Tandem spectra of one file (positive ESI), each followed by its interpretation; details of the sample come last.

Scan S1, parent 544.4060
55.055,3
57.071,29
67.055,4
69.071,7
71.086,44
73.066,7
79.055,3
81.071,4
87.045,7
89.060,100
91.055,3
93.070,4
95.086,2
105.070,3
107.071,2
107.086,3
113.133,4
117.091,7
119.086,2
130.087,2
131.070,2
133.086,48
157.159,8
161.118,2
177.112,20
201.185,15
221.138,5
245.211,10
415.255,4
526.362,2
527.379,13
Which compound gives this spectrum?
Tentatively CCCCCCCCOCCOCCOCCOCCOCCOCCOCCOCCOCCO (C26H54O10, [M+NH4]+). Class: Organooxygen compounds. Collision energy 27.5.
Chance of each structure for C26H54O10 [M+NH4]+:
- CCCCCCCCOCCOCCOCCOCCOCCOCCOCCOCCOCCO 56%
- CCCCC(CC)COCCOCCOCCOCCOCCOCCOCCOCCOCCO 7%
- other 37%
Peaks:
- 57.071 C4H9+
- 69.071 C5H9+
- 71.086 C5H11+
- 73.066 C4H9O+
- 81.071 C6H9+
- 87.045 C4H7O2+
- 89.060 C4H9O2+
- 113.133 C8H17+
- 117.091 C6H13O2+
- 133.086 C6H13O3+
- 157.159 C10H21O+
- 177.112 C8H17O4+
- 201.185 C12H25O2+
- 221.138 C10H21O5+
- 245.211 C14H29O3+
- 527.379 C26H55O10+

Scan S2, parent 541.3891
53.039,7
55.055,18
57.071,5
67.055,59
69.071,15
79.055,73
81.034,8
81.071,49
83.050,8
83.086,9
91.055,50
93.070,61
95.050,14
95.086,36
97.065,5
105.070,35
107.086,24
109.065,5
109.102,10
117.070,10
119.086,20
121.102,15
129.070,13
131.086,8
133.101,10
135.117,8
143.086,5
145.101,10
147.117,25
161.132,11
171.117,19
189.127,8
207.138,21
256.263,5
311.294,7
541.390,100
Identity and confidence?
Best ion formula, uncertain: C34H53O5+. Collision energy 27.5.
Peaks:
- 53.039 C4H5+
- 55.055 C4H7+
- 57.071 C4H9+
- 67.055 C5H7+
- 69.071 C5H9+
- 79.055 C6H7+
- 81.034 C5H5O+
- 81.071 C6H9+
- 83.050 C5H7O+
- 83.086 C6H11+
- 91.055 C7H7+
- 93.070 C7H9+
- 95.050 C6H7O+
- 95.086 C7H11+
- 97.065 C6H9O+
- 105.070 C8H9+
- 107.086 C8H11+
- 109.065 C7H9O+
- 109.102 C8H13+
- 117.070 C9H9+
- 119.086 C9H11+
- 121.102 C9H13+
- 129.070 C10H9+
- 131.086 C10H11+
- 133.101 C10H13+
- 135.117 C10H15+
- 143.086 C11H11+
- 145.101 C11H13+
- 147.117 C11H15+
- 161.132 C12H17+
- 171.117 C13H15+
- 189.127 C13H17O+
- 207.138 C13H19O2+
- 311.294 C20H39O2+
- 541.390 C34H53O5+ precursor

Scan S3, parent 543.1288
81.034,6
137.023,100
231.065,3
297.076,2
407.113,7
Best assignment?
Tentatively O=C1c2ccc(O)cc2OC(c2ccc(O)c(O)c2)C1C1C(=O)c2ccc(O)cc2OC1c1ccc(O)c(O)c1 (C30H22O10, [M+H]+). Collision energy 27.5.
Chance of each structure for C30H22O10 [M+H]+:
- O=C1c2ccc(O)cc2OC(c2ccc(O)c(O)c2)C1C1C(=O)c2ccc(O)cc2OC1c1ccc(O)c(O)c1 57%
- O=C1c2ccc(O)cc2OC2c3cc(O)c(O)cc3C(c3ccc(O)c(O)c3)C(C(=O)c3ccc(O)cc3O)C12 5%
- other 38%
Peaks:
- 81.034 C5H5O+
- 137.023 C7H5O3+
- 407.113 C23H19O7+

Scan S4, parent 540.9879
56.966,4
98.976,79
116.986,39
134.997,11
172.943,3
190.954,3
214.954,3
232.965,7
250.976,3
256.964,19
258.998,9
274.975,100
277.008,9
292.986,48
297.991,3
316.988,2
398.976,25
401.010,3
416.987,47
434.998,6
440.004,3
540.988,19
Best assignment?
Likely inorganic or metal-containing ion. Collision energy 27.5.

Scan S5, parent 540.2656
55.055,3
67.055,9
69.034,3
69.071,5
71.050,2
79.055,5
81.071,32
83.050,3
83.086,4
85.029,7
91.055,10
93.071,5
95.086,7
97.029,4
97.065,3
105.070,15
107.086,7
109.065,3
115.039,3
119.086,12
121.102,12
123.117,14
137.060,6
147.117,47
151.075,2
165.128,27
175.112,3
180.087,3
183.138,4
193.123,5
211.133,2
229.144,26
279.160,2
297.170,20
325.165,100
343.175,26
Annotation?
Small ions: 165.128 C11H17O+, 147.117 C11H15+, 137.060 C8H9O2+, 123.117 C9H15+, 121.102 C9H13+, 119.086 C9H11+, 107.086 C8H11+, 105.070 C8H9+, 95.086 C7H11+, 91.055 C7H7+, 85.029 C4H5O2+. Collision energy 27.5.

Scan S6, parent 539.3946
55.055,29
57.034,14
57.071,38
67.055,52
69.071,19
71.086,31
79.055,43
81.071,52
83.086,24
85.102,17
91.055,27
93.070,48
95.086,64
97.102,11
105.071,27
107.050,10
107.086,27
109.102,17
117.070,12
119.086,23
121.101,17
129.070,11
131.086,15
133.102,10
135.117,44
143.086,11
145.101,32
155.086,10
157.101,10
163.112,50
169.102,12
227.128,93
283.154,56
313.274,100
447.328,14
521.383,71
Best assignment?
Best ion formula, uncertain: C31H55O7+. Collision energy 27.5.
Peaks:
- 55.055 C4H7+
- 57.034 C3H5O+
- 57.071 C4H9+
- 67.055 C5H7+
- 69.071 C5H9+
- 71.086 C5H11+
- 79.055 C6H7+
- 81.071 C6H9+
- 83.086 C6H11+
- 85.102 C6H13+
- 91.055 C7H7+
- 93.070 C7H9+
- 95.086 C7H11+
- 97.102 C7H13+
- 105.071 C8H9+
- 107.050 C7H7O+
- 107.086 C8H11+
- 109.102 C8H13+
- 117.070 C9H9+
- 119.086 C9H11+
- 121.101 C9H13+
- 129.070 C10H9+
- 131.086 C10H11+
- 133.102 C10H13+
- 135.117 C10H15+
- 143.086 C11H11+
- 145.101 C11H13+
- 155.086 C12H11+
- 157.101 C12H13+
- 163.112 C11H15O+
- 169.102 C13H13+
- 227.128 C12H19O4+
- 283.154 C15H23O5+
- 313.274 C19H37O3+

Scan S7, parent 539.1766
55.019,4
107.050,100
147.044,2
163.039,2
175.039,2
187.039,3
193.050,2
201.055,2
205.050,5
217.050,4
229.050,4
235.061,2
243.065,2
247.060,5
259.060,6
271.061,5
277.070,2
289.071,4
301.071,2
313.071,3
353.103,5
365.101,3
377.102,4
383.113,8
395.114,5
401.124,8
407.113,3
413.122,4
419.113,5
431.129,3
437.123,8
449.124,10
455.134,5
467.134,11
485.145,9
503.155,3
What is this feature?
Ion C25H31O13+, likely [M+H]+ of C25H30O13; structure open. Collision energy 27.5.
Peaks:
- 107.050 C7H7O+
- 205.050 C11H9O4+
- 229.050 C13H9O4+
- 247.060 C13H11O5+
- 259.060 C14H11O5+
- 271.061 C15H11O5+
- 377.102 C22H17O6+
- 395.114 C22H19O7+
- 401.124 C21H21O8+
- 419.113 C24H19O7+
- 437.123 C24H21O8+
- 449.124 C25H21O8+
- 455.134 C24H23O9+
- 467.134 C25H23O9+
- 485.145 C25H25O10+

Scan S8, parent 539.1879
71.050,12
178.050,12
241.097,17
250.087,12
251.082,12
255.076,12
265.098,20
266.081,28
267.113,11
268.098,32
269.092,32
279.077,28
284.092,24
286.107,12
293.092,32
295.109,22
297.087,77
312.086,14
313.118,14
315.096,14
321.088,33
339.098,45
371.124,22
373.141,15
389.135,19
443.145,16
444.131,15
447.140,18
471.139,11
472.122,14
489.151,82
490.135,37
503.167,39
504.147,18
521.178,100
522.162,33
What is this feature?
Losses from the precursor: NH3 to 522.162, H2O to 521.178, 2 H2O to 503.167. Ranked ion formulas (unconfirmed): C28H32ClN4O3S+ (score 0.19, explains 96%). Collision energy 27.5.

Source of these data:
Study organism: Biancaea decapetala
Mass spectrometer: Q Exactive
Title: Reference metabolome of Biancaea decapetala, several tissues, redundant spectra removed
